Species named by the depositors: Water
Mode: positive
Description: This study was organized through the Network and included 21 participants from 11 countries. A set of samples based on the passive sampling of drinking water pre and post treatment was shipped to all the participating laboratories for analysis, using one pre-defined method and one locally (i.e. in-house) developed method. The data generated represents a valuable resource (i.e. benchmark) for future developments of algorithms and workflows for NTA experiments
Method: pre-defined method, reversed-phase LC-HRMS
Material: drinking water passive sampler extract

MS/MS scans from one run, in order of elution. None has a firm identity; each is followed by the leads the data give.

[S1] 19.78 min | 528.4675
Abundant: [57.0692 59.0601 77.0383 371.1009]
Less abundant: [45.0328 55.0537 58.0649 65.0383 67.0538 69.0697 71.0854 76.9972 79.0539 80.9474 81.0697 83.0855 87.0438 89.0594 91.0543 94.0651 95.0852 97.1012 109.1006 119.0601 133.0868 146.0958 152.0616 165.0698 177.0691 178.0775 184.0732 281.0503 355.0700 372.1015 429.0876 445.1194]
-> Fragments with one fitting formula: 77.0383 C6H5+, 71.0854 C5H11+, 59.0601 C2H7N2+.

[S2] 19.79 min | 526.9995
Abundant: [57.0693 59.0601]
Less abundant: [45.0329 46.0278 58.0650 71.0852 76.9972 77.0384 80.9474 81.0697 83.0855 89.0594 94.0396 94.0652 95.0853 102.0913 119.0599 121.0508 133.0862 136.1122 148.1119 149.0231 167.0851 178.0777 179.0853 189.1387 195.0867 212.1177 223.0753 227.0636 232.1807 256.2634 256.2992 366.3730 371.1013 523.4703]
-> Fragments with one fitting formula: 94.0652 C6H8N+, 77.0384 C6H5+, 59.0601 C2H7N2+.

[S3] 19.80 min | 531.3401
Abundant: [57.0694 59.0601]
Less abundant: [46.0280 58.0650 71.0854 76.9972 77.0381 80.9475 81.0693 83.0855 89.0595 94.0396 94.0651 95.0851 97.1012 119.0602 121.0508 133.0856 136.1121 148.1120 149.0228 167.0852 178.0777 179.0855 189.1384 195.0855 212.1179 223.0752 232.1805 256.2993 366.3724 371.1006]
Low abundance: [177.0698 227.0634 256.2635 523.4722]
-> Fragments with one fitting formula: 119.0602 C7H7N2+, 94.0651 C6H8N+, 59.0601 C2H7N2+.

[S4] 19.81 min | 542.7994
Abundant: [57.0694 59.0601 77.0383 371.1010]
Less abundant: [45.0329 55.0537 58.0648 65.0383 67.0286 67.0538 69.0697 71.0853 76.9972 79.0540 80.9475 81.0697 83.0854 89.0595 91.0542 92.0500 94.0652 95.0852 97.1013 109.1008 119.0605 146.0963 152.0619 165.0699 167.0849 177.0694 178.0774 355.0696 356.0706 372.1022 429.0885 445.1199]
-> Fragments with one fitting formula: 77.0383 C6H5+, 59.0601 C2H7N2+, 58.0648 C3H8N+.

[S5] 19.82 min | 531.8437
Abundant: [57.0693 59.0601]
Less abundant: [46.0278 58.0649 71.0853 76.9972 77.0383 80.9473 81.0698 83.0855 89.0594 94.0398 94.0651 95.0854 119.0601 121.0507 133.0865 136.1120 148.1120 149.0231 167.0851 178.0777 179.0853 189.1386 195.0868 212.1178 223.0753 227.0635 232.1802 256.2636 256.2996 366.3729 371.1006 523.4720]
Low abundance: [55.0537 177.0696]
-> Fragments with one fitting formula: 94.0651 C6H8N+, 77.0383 C6H5+, 59.0601 C2H7N2+.

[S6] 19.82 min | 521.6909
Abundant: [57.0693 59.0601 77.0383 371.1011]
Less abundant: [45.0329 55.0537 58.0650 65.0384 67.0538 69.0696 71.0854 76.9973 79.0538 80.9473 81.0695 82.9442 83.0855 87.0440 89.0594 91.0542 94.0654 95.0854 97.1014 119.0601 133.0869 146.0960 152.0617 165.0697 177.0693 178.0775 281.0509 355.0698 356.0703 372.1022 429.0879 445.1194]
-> Fragments with one fitting formula: 77.0383 C6H5+, 59.0601 C2H7N2+, 58.0650 C3H8N+.

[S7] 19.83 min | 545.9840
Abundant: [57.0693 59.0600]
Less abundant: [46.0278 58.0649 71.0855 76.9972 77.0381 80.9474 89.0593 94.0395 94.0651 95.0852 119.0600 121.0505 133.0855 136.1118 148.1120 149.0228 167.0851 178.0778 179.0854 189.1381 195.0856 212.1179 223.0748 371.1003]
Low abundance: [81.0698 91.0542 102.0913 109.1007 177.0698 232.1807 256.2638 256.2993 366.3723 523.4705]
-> Fragments with one fitting formula: 94.0651 C6H8N+, 71.0855 C5H11+, 59.0600 C2H7N2+.

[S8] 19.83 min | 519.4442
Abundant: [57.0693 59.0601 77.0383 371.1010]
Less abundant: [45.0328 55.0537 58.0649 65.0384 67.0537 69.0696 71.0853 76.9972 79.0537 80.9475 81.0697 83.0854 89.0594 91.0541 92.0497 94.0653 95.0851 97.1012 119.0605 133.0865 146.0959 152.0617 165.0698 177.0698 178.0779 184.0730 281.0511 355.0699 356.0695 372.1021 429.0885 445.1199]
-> Fragments with one fitting formula: 77.0383 C6H5+, 71.0853 C5H11+, 59.0601 C2H7N2+.
